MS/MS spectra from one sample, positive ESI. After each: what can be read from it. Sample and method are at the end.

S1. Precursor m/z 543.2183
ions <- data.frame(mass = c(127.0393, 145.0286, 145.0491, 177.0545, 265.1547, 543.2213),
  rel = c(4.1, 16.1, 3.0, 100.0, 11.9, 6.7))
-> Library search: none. Formula candidates: C24H35N2O12+ (score 0.44, explains 88%). Retention time: 127 s.

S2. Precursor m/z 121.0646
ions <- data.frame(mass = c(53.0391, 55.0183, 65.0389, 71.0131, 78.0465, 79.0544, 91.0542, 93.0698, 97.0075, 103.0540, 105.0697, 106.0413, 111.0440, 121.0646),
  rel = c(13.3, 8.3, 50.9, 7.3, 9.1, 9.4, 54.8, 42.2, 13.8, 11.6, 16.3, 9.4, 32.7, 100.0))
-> The ion is C8H9O+. This scan alone may not settle the call. Estimated probability 0.98. Retention time: 174 s.
Peak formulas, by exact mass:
- 121.0646 = precursor
- 106.0413 = C7H6O+•
- 103.0540 = C8H7+ (H2O lost)
- 93.0698 = C7H9+ (CO lost)
- 91.0542 = C7H7+ (CH2O lost)
- 79.0544 = C6H7+ (C2H2O lost)
- 78.0465 = C6H6+•
- 65.0389 = C5H5+ (C3H4O lost)
- 55.0183 = C3H3O+ (C5H6 lost)
- 53.0391 = C4H5+ (C4H4O lost)

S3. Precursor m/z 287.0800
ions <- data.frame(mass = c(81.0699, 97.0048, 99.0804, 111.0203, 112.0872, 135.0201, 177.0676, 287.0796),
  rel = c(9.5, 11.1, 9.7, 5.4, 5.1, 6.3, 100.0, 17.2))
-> Likely CCC1(COP(C)(=O)OC)COP(C)(=O)OC1 (C9H20O6P2, [M+H]+). Likely class: Organooxygen compounds. Estimated probability 0.78. Retention time: 130 s.
Peak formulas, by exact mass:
- 287.0796 = precursor
- 177.0676 = C7H14O3P+ (piece *CC1(CC)COP(C)(=O)OC1)
- 135.0201 = C4H8O3P+ (C5H13O3P lost)
- 111.0203 = C2H8O3P+ (C7H13O3P lost)
- 99.0804 = C6H11O+ (C3H10O5P2 lost)
- 97.0048 = CH6O3P+ (C8H15O3P lost)
- 81.0699 = C6H9+
Chance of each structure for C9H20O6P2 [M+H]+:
- CCC1(COP(C)(=O)OC)COP(C)(=O)OC1, p=0.78
- other, p=0.22

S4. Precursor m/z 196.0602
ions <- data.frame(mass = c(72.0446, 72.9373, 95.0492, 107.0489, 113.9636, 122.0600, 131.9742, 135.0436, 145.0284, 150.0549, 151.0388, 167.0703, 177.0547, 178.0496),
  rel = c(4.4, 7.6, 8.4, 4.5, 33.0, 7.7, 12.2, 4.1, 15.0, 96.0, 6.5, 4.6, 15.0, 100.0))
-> Tentatively 2-Hydroxy-7-methoxy-2H-1,4-benzoxazin-3(4H)-one, COc1ccc2c(c1)OC(O)C(=O)N2 (C9H9NO4, [M+H]+). Estimated probability 0.53. Retention time: 141 s.
Peak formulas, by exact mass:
- 178.0496 = C9H8NO3+ (H2O lost)
- 151.0388 = C8H7O3+ (CH3NO lost)
- 150.0549 = C8H8NO2+ (CH2O2 lost)
- 135.0436 = C8H7O2+ (CH3NO2 lost)
- 122.0600 = C7H8NO+ (C2H2O3 lost)
- 107.0489 = C7H7O+ (C2H3NO3 lost)
- 95.0492 = C6H7O+ (C3H3NO3 lost)
- 72.0446 = C3H6NO+ (C6H4O3 lost)
Chance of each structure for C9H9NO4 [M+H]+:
- 2-Hydroxy-7-methoxy-2H-1,4-benzoxazin-3(4H)-one, COc1ccc2c(c1)OC(O)C(=O)N2, p=0.53
- other, p=0.47

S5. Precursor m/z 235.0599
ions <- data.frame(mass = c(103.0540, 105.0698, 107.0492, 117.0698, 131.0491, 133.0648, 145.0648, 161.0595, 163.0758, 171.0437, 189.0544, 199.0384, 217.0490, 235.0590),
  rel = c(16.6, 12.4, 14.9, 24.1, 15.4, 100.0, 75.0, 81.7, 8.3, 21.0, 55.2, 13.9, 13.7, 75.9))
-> C12H11O5+; most likely C12H10O5 as [M+H]+. No structure assigned. Estimated probability 0.84. Retention time: 162 s.
Peak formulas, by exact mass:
- 235.0590 = precursor
- 217.0490 = C12H9O4+ (H2O lost)
- 199.0384 = C12H7O3+ (2 H2O lost)
- 189.0544 = C11H9O3+ (CH2O2 lost)
- 171.0437 = C11H7O2+ (CH2O2 + H2O lost)
- 163.0758 = C10H11O2+ (C2O3 lost)
- 161.0595 = C10H9O2+ (C2H2O3 lost)
- 145.0648 = C10H9O+ (C2H2O4 lost)
- 133.0648 = C9H9O+ (C3H2O4 lost)
- 131.0491 = C9H7O+ (C3H4O4 lost)
- 117.0698 = C9H9+ (C3H2O5 lost)
- 107.0492 = C7H7O+ (C5H4O4 lost)
- 105.0698 = C8H9+ (C4H2O5 lost)
- 103.0540 = C8H7+ (C4H4O5 lost)

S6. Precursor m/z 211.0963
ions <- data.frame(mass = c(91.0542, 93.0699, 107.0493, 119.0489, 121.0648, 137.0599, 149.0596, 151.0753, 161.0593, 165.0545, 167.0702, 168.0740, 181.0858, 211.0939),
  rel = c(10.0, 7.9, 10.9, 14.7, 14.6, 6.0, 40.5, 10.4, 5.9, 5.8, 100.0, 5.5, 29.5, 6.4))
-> The ion is C11H15O4+. This scan alone may not settle the call. Estimated probability 0.96. Retention time: 165 s.
Peak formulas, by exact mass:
- 211.0939 = precursor
- 181.0858 = C10H13O3+ (CH2O lost)
- 167.0702 = C9H11O3+ (C2H4O lost)
- 165.0545 = C9H9O3+ (C2H6O lost)
- 161.0593 = C10H9O2+ (CH6O2 lost)
- 151.0753 = C9H11O2+ (C2H4O2 lost)
- 149.0596 = C9H9O2+ (C2H6O2 lost)
- 137.0599 = C8H9O2+ (C3H6O2 lost)
- 121.0648 = C8H9O+ (C3H6O3 lost)
- 119.0489 = C8H7O+ (C3H8O3 lost)
- 107.0493 = C7H7O+ (C4H8O3 lost)
- 93.0699 = C7H9+ (C4H6O4 lost)
- 91.0542 = C7H7+ (C4H8O4 lost)

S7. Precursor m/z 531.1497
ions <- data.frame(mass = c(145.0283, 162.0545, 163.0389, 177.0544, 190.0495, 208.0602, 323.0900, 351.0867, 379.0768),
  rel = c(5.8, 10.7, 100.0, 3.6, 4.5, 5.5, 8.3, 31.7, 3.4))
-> C26H27O12+; most likely C26H26O12 as [M+H]+. No structure assigned. Estimated probability 0.71. Retention time: 188 s.
Peak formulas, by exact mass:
- 351.0867 = C20H15O6+ (C6H12O6 lost)
- 323.0900 = C19H15O5+
- 163.0389 = C9H7O3+
- 145.0283 = C9H5O2+

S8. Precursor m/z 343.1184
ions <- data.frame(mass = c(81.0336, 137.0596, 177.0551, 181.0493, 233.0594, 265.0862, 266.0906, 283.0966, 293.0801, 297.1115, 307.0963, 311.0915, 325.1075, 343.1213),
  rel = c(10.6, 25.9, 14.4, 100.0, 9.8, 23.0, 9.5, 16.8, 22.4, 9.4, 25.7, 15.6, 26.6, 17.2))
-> C19H19O6+; most likely C19H18O6 as [M+H]+. No structure assigned. Estimated probability 0.76. Retention time: 181 s.
Peak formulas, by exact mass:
- 343.1213 = precursor
- 325.1075 = C19H17O5+ (H2O lost)
- 311.0915 = C18H15O5+ (CH4O lost)
- 307.0963 = C19H15O4+ (2 H2O lost)
- 297.1115 = C18H17O4+ (CH2O2 lost)
- 293.0801 = C18H13O4+ (CH6O2 lost)
- 283.0966 = C17H15O4+ (C2H4O2 lost)
- 265.0862 = C17H13O3+ (C2H6O3 lost)
- 233.0594 = C16H9O2+ (C3H10O4 lost)
- 181.0493 = C9H9O4+ (C10H10O2 lost)
- 177.0551 = C10H9O3+ (C9H10O3 lost)
- 137.0596 = C8H9O2+
- 81.0336 = C5H5O+

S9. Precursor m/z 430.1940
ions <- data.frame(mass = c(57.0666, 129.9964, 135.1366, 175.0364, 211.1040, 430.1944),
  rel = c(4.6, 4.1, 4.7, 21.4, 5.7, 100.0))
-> C20H29N3NaO6+; most likely C20H29N3O6 as [M+Na]+. No structure assigned. This ion alone may not settle the call. Estimated probability 0.84. Retention time: 139 s.
Peak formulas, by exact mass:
- 430.1944 = precursor
- 175.0364 = C8H8NaO3+

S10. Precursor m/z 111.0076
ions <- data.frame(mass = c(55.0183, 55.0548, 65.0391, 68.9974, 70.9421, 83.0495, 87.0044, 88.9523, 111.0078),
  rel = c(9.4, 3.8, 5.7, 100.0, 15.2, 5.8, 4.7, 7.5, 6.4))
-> Best ion formula, uncertain: C5H3O3+. Estimated probability 0.56. Retention time: 69 s.
Peak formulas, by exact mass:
- 111.0078 = precursor
- 68.9974 = C3HO2+ (C2H2O lost)
- 55.0183 = C3H3O+ (C2O2 lost)
Chance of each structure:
- Acetonedicarboxylic acid, O=C(O)CC(=O)CC(=O)O as [M+H-2H2O]+, p=0.25
- 4,5-dihydroxypyran-2-one, O=c1cc(O)c(O)co1 as [M+H-H2O]+, p=0.04
- other, p=0.71

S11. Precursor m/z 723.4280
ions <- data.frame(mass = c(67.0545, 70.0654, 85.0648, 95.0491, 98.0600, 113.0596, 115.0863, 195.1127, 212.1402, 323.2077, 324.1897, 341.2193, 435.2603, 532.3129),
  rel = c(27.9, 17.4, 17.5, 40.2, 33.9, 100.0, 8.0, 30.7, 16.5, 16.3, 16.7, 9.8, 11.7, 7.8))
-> C35H59N6O10+; most likely C35H58N6O10 as [M+H]+. No structure assigned. Likely class: Carboxylic acids and derivatives. Estimated probability 0.70. Retention time: 162 s.
Peak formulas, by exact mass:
- 323.2077 = C16H27N4O3+
- 195.1127 = C10H15N2O2+
- 115.0863 = C5H11N2O+
- 113.0596 = C6H9O2+
- 98.0600 = C5H8NO+
- 95.0491 = C6H7O+
- 85.0648 = C5H9O+
- 70.0654 = C4H8N+
- 67.0545 = C5H7+

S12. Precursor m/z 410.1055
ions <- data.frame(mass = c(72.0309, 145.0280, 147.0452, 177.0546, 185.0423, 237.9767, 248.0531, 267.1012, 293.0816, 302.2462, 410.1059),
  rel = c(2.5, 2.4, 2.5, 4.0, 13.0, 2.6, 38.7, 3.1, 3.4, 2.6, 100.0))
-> C16H21NNaO10+; most likely C16H21NO10 as [M+Na]+. No structure assigned. This scan alone may not settle the call. Estimated probability 0.90. Retention time: 142 s.
Peak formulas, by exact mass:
- 410.1059 = precursor
- 248.0531 = C10H11NNaO5+ (C6H10O5 lost)
- 185.0423 = C6H10NaO5+
- 177.0546 = C10H9O3+
- 145.0280 = C9H5O2+
Chance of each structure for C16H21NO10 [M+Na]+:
- COc1ccc2c(c1OC)OC(OC1OC(CO)C(O)C(O)C1O)C(=O)N2, p=0.38
- CON1C(=O)C(OC2OC(CO)C(O)C(O)C2O)Oc2cc(CO)ccc21, p=0.03
- other, p=0.59

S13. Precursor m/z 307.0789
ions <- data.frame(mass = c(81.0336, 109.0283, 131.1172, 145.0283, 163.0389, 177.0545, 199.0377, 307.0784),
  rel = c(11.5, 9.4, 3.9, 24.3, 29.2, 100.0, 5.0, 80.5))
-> Best ion formula, uncertain: C13H16NaO7+. This ion alone may not settle the call. Estimated probability 0.70. Retention time: 136 s.
Peak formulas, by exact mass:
- 307.0784 = precursor
- 177.0545 = C10H9O3+ (C3H7NaO4 lost)
- 163.0389 = C9H7O3+ (C4H9NaO4 lost)
- 145.0283 = C9H5O2+ (C4H11NaO5 lost)
- 109.0283 = C6H5O2+ (C7H11NaO5 lost)
- 81.0336 = C5H5O+

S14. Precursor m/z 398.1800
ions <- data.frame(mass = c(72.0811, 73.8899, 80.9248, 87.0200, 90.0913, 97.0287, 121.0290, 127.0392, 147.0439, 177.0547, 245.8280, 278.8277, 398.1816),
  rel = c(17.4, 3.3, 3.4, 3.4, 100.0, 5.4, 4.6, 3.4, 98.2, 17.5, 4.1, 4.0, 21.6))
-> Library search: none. Formula candidates: C19H28NO8+ (score 0.69, explains 71%). Assuming C19H28NO8+: fragment formulas: 177.0547 C10H9O3+, 147.0439 C9H7O2+, 121.0290 C7H5O2+, 97.0287 C5H5O2+. Retention time: 133 s.

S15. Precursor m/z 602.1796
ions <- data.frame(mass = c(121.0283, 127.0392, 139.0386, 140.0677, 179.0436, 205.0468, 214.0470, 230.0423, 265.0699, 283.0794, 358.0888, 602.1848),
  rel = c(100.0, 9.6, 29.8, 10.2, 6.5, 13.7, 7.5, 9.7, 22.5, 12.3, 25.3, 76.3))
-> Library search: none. No formula scored well. By mass alone: 139.0386 C7H7O3+, 127.0392 C6H7O3+. Retention time: 150 s.

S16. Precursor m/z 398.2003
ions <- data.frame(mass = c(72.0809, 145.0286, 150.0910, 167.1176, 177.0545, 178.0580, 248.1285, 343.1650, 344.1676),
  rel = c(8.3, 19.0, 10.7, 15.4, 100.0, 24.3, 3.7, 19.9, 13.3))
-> C19H29N2O7+; most likely C19H28N2O7 as [M+H]+. No structure assigned. The selected precursor is its M+1 isotope peak. Estimated probability 0.75. Retention time: 128 s.

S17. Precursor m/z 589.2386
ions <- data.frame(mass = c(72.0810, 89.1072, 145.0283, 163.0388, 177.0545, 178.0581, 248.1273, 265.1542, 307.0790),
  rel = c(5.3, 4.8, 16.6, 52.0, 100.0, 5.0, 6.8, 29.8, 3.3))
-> Best ion formula, uncertain: C29H37N2O11+. This ion alone may not settle the call. Estimated probability 0.88. Retention time: 170 s.
Peak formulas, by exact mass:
- 265.1542 = C14H21N2O3+
- 248.1273 = C14H18NO3+
- 177.0545 = C10H9O3+
- 163.0388 = C9H7O3+
- 145.0283 = C9H5O2+
- 89.1072 = C4H13N2+
- 72.0810 = C4H10N+

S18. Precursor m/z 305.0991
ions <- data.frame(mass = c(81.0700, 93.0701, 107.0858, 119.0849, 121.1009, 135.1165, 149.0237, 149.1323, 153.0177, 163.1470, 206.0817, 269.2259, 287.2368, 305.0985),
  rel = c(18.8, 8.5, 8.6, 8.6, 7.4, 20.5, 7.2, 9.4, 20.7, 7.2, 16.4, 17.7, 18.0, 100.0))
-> Best ion formula, uncertain: C14H18NaO6+. Estimated probability 0.53. Retention time: 184 s.
Peak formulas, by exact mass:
- 305.0985 = precursor
- 153.0177 = C7H5O4+ (C7H13NaO2 lost)
- 149.1323 = C11H17+ (C3HNaO6 lost)
- 149.0237 = C8H5O3+ (C6H13NaO3 lost)
- 135.1165 = C10H15+ (C4H3NaO6 lost)
- 121.1009 = C9H13+ (C5H5NaO6 lost)
- 119.0849 = C9H11+ (C5H7NaO6 lost)
- 107.0858 = C8H11+ (C6H7NaO6 lost)
- 93.0701 = C7H9+
- 81.0700 = C6H9+
Chance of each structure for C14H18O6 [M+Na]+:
- diethyl 2,5-dioxobicyclo[2.2.2]octane-1,4-dicarboxylate, CCOC(=O)C12CCC(C(=O)OCC)(CC1=O)C(=O)C2, p=0.39
- other, p=0.61

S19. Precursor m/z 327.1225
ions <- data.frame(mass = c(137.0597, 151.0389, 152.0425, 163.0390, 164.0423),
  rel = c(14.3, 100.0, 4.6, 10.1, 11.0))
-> C19H19O5+; most likely C19H18O5 as [M+H]+. No structure assigned. Estimated probability 0.84. Retention time: 169 s.
Peak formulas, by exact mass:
- 163.0390 = C9H7O3+ (C10H12O2 lost)
- 151.0389 = C8H7O3+ (C11H12O2 lost)
- 137.0597 = C8H9O2+ (C11H10O3 lost)

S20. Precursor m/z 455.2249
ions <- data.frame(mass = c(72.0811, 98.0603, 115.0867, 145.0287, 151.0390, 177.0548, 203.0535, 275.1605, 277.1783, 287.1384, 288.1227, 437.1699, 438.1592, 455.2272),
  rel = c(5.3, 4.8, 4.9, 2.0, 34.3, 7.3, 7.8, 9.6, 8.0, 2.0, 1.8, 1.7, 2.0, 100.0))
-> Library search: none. No formula scored well. By mass alone: 115.0867 C5H11N2O+, 98.0603 C5H8NO+, 72.0811 C4H10N+. Retention time: 168 s.

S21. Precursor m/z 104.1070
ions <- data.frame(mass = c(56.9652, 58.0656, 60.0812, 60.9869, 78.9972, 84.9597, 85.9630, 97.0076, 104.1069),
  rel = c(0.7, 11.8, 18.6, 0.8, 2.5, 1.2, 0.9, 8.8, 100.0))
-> Likely Choline, C[N+](C)(C)CCO (C5H14NO, [M]+). Likely class: Organonitrogen compounds. This scan alone may not settle the call. Estimated probability 0.88. Retention time: 105 s.
Peak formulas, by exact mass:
- 104.1069 = precursor
- 60.0812 = C3H10N+ protonated trimethylamine
- 58.0656 = C3H8N+ dimethyliminium
Chance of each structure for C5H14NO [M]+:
- Choline, C[N+](C)(C)CCO, p=0.88
- other, p=0.12

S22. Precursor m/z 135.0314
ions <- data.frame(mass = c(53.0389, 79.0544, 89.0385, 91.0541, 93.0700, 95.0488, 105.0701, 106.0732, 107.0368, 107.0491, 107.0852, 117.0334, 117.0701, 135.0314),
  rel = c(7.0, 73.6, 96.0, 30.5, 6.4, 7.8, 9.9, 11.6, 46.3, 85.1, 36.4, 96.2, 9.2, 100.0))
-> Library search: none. No formula scored well. Precursor loses CO to 107.0368. By mass alone: 89.0385 C7H5+, 53.0389 C4H5+. Retention time: 142 s.

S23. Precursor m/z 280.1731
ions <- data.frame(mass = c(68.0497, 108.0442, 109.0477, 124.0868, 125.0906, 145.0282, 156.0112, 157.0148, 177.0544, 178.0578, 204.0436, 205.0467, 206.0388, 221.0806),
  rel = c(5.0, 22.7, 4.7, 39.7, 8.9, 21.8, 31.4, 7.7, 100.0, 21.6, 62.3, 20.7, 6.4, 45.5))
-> Best ion formula, uncertain: C15H23N2O3+. The selected precursor is its M+1 isotope peak. Retention time: 140 s.

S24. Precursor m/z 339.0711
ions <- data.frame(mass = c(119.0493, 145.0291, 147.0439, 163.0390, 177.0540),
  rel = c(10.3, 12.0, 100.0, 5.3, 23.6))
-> C15H15O9+; most likely C15H14O9 as [M+H]+. No structure assigned. Estimated probability 0.82. Retention time: 93 s.
Peak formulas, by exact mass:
- 177.0540 = C10H9O3+ (C5H6O6 lost)
- 163.0390 = C9H7O3+ (C6H8O6 lost)
- 147.0439 = C9H7O2+ (C6H8O7 lost)
- 145.0291 = C9H5O2+ (C6H10O7 lost)
- 119.0493 = C8H7O+

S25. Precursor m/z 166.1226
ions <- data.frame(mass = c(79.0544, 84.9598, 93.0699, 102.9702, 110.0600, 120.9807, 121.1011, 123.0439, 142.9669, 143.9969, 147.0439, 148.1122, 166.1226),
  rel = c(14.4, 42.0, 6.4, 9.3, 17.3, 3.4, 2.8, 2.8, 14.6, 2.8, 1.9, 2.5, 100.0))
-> Best ion formula, uncertain: C10H16NO+. Retention time: 108 s.

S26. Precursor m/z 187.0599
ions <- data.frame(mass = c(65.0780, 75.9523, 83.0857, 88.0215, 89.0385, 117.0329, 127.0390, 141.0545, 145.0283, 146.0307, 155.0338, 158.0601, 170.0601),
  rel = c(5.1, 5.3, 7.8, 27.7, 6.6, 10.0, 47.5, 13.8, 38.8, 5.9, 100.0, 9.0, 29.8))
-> C8H11O5+; most likely C8H10O5 as [M+H]+. No structure assigned. Estimated probability 0.89. Retention time: 106 s.
Peak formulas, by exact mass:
- 155.0338 = C7H7O4+ (CH4O lost)
- 141.0545 = C7H9O3+ (CH2O2 lost)
- 127.0390 = C6H7O3+ (C2H4O2 lost)
- 89.0385 = C7H5+ (CH6O5 lost)
Chance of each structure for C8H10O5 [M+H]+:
- dimethyl (2Z,4E)-2-hydroxyhexa-2,4-dienedioate, COC(=O)C=CC=C(O)C(=O)OC, p=0.07
- 4R-Talactone B, COC(=O)CC1=C(O)C(=O)OC1C, p=0.03
- other, p=0.90

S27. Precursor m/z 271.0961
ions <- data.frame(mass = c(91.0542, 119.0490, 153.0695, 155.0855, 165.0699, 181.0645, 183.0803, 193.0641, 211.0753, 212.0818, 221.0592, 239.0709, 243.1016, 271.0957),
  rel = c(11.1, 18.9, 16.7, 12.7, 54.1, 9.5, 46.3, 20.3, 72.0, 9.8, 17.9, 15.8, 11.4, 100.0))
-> Tentatively COc1cc(C=Cc2ccc(O)c(C=O)c2)ccc1O or a related isomer (C16H14O4, [M+H]+). Likely class: Stilbenes. Estimated probability 0.50. Retention time: 160 s.
Peak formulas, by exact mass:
- 271.0957 = precursor
- 243.1016 = C15H15O3+ (CO lost)
- 239.0709 = C15H11O3+ (CH4O lost)
- 221.0592 = C15H9O2+ (CH6O2 lost)
- 211.0753 = C14H11O2+ (C2H4O2 lost)
- 193.0641 = C14H9O+ (C2H6O3 lost)
- 183.0803 = C13H11O+ (C3H4O3 lost)
- 181.0645 = C13H9O+ (C3H6O3 lost)
- 165.0699 = C13H9+ (C3H6O4 lost)
- 155.0855 = C12H11+ (C4H4O4 lost)
- 153.0695 = C12H9+ (C4H6O4 lost)
- 119.0490 = C8H7O+ (C8H8O3 lost)
- 91.0542 = C7H7+ (C9H8O4 lost)
Chance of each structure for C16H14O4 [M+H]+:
- COc1cc(C=Cc2ccc(O)c(C=O)c2)ccc1O, p=0.12
- COc1cc(C=Cc2ccc(O)cc2)cc(C=O)c1O (in silico), p=0.05
- other, p=0.83

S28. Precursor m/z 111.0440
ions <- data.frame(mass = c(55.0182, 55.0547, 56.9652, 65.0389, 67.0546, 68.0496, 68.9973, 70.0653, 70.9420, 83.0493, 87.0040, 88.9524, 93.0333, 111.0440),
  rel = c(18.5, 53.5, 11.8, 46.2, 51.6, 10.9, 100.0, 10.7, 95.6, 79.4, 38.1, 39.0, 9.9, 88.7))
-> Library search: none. No formula scored well. Precursor loses CO to 83.0493, C3H6 to 68.9973, CO2 to 67.0546, CH2O2 to 65.0389. By mass alone: 93.0333 C6H5O+, 83.0493 C5H7O+, 67.0546 C5H7+, 65.0389 C5H5+, 55.0547 C4H7+, 55.0182 C3H3O+. Retention time: 61 s.

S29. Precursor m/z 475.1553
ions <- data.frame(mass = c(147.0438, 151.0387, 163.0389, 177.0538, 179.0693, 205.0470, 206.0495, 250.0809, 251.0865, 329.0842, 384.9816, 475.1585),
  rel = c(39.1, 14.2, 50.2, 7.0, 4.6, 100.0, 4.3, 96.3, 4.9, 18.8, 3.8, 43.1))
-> C22H28NaO10+; most likely C22H28O10 as [M+Na]+. No structure assigned. Estimated probability 0.88. Retention time: 176 s.
Peak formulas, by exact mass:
- 475.1585 = precursor
- 329.0842 = C12H18NaO9+ (C10H10O lost)
- 250.0809 = C11H15NaO5+•
- 205.0470 = C9H10NaO4+
- 179.0693 = C10H11O3+
- 177.0538 = C10H9O3+
- 163.0389 = C9H7O3+
- 151.0387 = C8H7O3+
- 147.0438 = C9H7O2+

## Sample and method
Source given for the study: C57BL/6N
MS platform: Q Exactive
Study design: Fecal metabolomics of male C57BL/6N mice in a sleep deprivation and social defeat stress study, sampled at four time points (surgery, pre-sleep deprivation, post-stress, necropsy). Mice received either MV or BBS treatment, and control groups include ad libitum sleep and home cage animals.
Sample metadata: method: C18 reverse phase, positive mode, Q Exactive; latitude and longitude as deposited: 42.06 N, 87.67 W; time: pre sleep deprivation; extract: methanol-water (1:1); material: rodent bedding
Dataset: ONR Primary - Stool
Accession: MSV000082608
